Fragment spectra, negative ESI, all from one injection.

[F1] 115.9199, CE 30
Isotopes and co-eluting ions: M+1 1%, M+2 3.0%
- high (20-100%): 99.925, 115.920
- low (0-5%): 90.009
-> Reads as inorganic or metal-containing ion. Confidence 0.65. tR 793 s.

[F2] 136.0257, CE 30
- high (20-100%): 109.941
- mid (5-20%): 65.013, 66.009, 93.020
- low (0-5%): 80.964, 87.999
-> Ion C4H2N5O-, likely [M-H]- of C4H3N5O; structure open. Much of the strong signal is not assigned to this ion. The spectrum may be mixed. tR 788 s.

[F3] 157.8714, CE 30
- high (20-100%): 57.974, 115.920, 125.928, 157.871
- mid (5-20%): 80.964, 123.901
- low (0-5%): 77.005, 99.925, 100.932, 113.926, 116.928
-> Reads as inorganic or metal-containing ion. Confidence 0.80. The spectrum may be mixed. tR 788 s.

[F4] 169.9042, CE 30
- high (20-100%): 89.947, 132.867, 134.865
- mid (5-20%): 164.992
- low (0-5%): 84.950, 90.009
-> Reads as inorganic or metal-containing ion. Confidence 0.80. The spectrum may be mixed. tR 791 s.

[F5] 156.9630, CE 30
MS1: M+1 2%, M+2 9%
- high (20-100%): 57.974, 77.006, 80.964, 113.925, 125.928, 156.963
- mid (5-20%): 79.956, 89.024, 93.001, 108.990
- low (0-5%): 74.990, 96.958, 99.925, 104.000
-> Reads as inorganic or metal-containing ion. Confidence 0.80. tR 794 s.

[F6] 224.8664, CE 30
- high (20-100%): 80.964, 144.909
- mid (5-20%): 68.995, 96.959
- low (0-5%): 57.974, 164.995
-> Reads as inorganic or metal-containing ion. Confidence 0.80. tR 790 s.

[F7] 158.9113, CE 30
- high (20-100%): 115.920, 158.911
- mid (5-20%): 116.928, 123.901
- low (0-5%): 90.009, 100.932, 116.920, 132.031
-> Reads as inorganic or metal-containing ion. Confidence 0.80. The spectrum may be mixed. tR 791 s.

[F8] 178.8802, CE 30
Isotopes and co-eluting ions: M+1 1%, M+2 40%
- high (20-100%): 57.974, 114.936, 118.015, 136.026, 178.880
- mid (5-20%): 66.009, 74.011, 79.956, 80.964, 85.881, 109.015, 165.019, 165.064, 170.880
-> Reads as inorganic or metal-containing ion. Confidence 0.80. tR 786 s.

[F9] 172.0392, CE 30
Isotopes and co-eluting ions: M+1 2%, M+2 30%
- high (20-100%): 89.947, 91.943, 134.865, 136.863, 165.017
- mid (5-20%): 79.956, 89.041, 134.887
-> Reads as inorganic or metal-containing ion. Confidence 0.80. tR 788 s.

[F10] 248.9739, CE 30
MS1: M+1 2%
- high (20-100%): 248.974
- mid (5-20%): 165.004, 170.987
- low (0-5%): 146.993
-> Reads as inorganic or metal-containing ion. A better scan would help confirm this. Confidence 0.78. tR 789 s.

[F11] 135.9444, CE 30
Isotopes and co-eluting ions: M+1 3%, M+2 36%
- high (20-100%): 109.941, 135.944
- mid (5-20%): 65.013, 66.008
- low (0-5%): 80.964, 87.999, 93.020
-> Reads as inorganic or metal-containing ion. Confidence 0.80. tR 789 s.

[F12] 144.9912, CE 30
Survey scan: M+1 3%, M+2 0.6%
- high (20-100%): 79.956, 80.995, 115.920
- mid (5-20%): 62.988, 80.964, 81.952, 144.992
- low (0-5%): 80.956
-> Reads as inorganic or metal-containing ion. Confidence 0.80. tR 794 s.

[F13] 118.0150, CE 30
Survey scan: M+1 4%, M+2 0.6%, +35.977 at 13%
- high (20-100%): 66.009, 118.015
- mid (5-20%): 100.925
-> Composition C3H4NO4-; not identified further. A better scan would help confirm this. tR 790 s.

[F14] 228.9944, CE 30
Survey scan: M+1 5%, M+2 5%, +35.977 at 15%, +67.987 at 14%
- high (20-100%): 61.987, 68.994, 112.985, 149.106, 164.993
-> Ion formula probably C4H3F6O4-. Much of the strong signal is not assigned to this ion. tR 790 s.

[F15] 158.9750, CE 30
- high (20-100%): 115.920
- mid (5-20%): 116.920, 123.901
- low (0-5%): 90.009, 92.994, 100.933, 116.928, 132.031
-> Reads as inorganic or metal-containing ion. Confidence 0.80. The spectrum may be mixed. tR 789 s.

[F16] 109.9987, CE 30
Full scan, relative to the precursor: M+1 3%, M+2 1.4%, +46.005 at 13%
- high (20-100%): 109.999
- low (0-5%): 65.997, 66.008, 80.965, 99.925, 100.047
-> Reads as inorganic or metal-containing ion. A better scan would help confirm this. Confidence 0.78. tR 792 s.

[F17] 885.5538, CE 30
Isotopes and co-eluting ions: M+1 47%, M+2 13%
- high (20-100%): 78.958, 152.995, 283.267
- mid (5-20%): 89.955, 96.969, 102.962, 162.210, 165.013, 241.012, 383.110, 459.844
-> Probably PI 38:4, C47H83O13P, as [M-H]-. Confidence 0.78. tR 793 s.
Assigned peaks: 78.958: O3P- | 96.969: H2O4P- | 152.995: C3H6O5P-

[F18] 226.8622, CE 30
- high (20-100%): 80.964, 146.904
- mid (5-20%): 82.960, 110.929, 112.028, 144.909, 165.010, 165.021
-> Reads as inorganic or metal-containing ion. Confidence 0.80. tR 787 s.

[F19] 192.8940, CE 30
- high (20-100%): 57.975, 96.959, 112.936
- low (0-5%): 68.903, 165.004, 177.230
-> Reads as inorganic or metal-containing ion. Confidence 0.80. tR 792 s.

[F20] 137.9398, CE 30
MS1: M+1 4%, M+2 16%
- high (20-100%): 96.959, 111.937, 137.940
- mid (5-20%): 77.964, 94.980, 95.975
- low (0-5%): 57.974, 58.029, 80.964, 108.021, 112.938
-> Reads as inorganic or metal-containing ion. Confidence 0.80. tR 792 s.

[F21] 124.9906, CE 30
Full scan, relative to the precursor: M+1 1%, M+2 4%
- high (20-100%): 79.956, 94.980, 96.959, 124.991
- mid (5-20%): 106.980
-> Reads as inorganic or metal-containing ion. Confidence 0.80. tR 788 s.

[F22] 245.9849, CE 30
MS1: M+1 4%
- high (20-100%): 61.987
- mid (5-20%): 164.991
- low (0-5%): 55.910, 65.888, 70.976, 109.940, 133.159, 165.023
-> Reads as inorganic or metal-containing ion. Confidence 0.65. tR 793 s.

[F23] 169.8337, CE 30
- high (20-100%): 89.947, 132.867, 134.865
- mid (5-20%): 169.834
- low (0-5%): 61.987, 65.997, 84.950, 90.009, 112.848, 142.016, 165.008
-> Reads as inorganic or metal-containing ion. Confidence 0.80. The spectrum may be mixed. tR 792 s.

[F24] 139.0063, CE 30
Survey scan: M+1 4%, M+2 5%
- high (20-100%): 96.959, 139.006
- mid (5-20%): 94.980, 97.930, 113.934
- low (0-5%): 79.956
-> Ion C3H7O4S-, likely [M-H]- of C3H8O4S; structure open. Confidence 0.85. tR 792 s.
Assigned peaks: 94.980: CH3O3S- (loss of C2H4O) | 96.959: HO4S- (loss of C3H6) | 139.006: precursor
Chance of each structure for C3H8O4S [M-H]-: propan-2-yl hydrogen sulfate, CC(C)OS(=O)(=O)O, p=24% | propyl hydrogen sulfate, CCCOS(=O)(=O)O, p=21% | 2-hydroxypropane-1-sulfonic acid, CC(O)CS(=O)(=O)O, p=5% | none of these, p=50%

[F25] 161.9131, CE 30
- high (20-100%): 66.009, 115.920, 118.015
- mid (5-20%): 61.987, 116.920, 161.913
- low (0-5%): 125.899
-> Reads as inorganic or metal-containing ion. Confidence 0.80. tR 790 s.

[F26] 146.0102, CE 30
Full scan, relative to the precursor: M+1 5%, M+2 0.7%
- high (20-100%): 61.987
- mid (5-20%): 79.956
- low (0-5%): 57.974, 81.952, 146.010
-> Reads as inorganic or metal-containing ion. Confidence 0.80. tR 789 s.

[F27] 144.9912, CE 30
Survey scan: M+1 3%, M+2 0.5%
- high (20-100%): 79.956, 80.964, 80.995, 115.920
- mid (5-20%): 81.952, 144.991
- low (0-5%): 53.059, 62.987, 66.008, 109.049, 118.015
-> Reads as inorganic or metal-containing ion. Confidence 0.80. tR 787 s.

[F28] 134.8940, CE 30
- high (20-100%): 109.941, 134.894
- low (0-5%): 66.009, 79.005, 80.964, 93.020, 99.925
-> Reads as inorganic or metal-containing ion. Confidence 0.80. tR 789 s.

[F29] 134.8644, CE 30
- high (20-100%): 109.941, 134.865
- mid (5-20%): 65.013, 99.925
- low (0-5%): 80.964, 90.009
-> Reads as inorganic or metal-containing ion. Confidence 0.80. The spectrum may be mixed. tR 790 s.

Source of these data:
MS platform: Thermo Q Exactive Orbitrap
Run type: pooled QC
Method: negative mode, reversed phase
This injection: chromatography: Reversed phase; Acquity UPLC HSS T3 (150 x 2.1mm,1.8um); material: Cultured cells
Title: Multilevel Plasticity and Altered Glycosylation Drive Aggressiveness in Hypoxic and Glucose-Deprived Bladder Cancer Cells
